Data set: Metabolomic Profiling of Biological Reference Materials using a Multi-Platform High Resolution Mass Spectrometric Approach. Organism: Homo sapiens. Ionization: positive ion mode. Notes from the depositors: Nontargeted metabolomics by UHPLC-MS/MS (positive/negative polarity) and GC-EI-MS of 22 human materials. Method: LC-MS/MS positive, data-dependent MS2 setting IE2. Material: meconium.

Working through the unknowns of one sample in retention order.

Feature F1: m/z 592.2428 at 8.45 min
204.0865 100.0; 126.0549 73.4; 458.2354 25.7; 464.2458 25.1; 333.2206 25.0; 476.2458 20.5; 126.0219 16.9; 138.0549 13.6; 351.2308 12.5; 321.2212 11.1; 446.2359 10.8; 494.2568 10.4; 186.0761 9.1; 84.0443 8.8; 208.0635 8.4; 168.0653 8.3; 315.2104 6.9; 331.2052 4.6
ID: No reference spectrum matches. Candidate ion formulas, none certain: C35H34N3O6+ (score 0.10, explains 95%). Fragments with one fitting formula: 168.0653 C8H10NO3+, 138.0549 C7H8NO2+, 126.0549 C6H8NO2+, 84.0443 C4H6NO+.

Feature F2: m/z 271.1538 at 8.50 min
235.1319 100.0 [C14H19O3+ loss of 2 H2O]; 217.1221 66.9 [C14H17O2+ loss of 3 H2O]; 85.0284 64.4 [C4H5O2+]; 253.1584 55.5; 167.0560 52.3; 253.1943 46.6; 225.1643 42.5; 111.0802 42.3 [C7H11O+]; 171.1167 41.3 [C13H15+]; 226.0524 39.4; 211.1480 38.2; 196.1410 37.9; 150.1357 37.6; 107.0856 37.5 [C8H11+]; 145.1011 36.6 [C11H13+]; 189.1272 31.7 [C13H17O+ loss of CH6O4]; 95.0853 31.6 [C7H11+]; 178.1302 28.4
ID: Ion formula probably C14H23O5+.

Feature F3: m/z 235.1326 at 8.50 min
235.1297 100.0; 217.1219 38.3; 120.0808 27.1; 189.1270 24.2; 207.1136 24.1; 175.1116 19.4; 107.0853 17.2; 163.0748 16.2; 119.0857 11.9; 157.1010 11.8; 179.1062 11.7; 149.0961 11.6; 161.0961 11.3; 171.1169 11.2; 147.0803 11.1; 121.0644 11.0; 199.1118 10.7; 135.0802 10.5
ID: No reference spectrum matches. No confident formula. Losses from the precursor: H2O to 217.1219, CH2O2 to 189.1270, C2H4O2 to 175.1116, CH2O2 + H2O to 171.1169. Fragments with one fitting formula: 171.1169 C13H15+, 157.1010 C12H13+, 149.0961 C10H13O+, 135.0802 C9H11O+, 121.0644 C8H9O+, 119.0857 C9H11+, 107.0853 C8H11+.
